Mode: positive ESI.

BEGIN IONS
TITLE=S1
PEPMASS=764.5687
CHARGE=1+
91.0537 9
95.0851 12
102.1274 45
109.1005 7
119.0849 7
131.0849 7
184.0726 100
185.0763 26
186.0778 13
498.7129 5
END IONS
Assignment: Fragments with one fitting formula: 131.0849 C10H11+, 119.0849 C9H11+, 109.1005 C8H13+, 102.1274 C6H16N+, 95.0851 C7H11+, 91.0537 C7H7+. Observed at 82.8 min.

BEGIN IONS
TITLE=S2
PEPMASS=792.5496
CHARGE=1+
264.3207 3
612.6625 5
651.5691 100 C44H75O3+
732.4868 2
749.6440 11
774.6996 5
END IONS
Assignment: Best ion formula, uncertain: C45H79NO8P+. (p = 0.58). Observed at 82.9 min.

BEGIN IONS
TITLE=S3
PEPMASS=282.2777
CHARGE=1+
95.0853 11 C7H11+
97.1009 16 C7H13+
111.1165 12 C8H15+
114.0910 13 C6H12NO+
128.1065 10 C7H14NO+
135.1163 14 C10H15+
149.1319 13 C11H17+
247.2411 40 C18H31+
265.2516 34 C18H33O+
282.2782 100 C18H36NO+ precursor
END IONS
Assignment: Tentatively the lipid FA 18:1 amide (C18H35NO, [M+H]+). (p = 0.53). Observed at 83.0 min.

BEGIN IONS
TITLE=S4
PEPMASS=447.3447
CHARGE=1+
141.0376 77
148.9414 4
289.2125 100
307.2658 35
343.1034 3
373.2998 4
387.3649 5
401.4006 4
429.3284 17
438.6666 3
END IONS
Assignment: Best ion formula, uncertain: C28H47O4+. Much of the strong signal is not assigned to this ion. Observed at 83.0 min.

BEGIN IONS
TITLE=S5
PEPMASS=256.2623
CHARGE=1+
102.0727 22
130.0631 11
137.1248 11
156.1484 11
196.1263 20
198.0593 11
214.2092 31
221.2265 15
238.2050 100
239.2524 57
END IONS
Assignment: Best ion formula, uncertain: C16H34NO+. Observed at 83.0 min.

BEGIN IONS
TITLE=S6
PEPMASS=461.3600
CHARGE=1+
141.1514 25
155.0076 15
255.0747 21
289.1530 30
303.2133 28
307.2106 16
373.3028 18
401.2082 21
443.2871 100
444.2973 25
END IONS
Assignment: Best ion formula, uncertain: C29H49O4+. This ion alone may not settle the call. Much of the strong signal is not assigned to this ion. Observed at 83.1 min.

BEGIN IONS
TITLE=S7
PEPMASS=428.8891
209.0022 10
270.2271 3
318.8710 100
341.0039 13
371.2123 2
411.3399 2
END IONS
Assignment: Composition C9H16Cl6O4P+; not identified further. This scan alone may not settle the call. Much of the strong signal is not assigned to this ion. Observed at 83.1 min.

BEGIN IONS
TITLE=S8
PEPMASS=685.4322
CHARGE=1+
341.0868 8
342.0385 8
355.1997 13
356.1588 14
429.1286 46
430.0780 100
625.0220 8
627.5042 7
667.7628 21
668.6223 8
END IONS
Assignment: Composition C42H63NaO4P+; not identified further. This ion alone may not settle the call. Observed at 83.2 min.

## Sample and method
Source: Mus musculus
Acquired on: LTQ Orbitrap Velos
Sample: time: 2 days; material: brain cortex; method: LC-MS/MS lipidomics, positive mode, C18 150 mm; strain: C57BL/6J; treatment: West Nile virus E218A mutant; extract: MPLEx chloroform/methanol, lipid phase
Study: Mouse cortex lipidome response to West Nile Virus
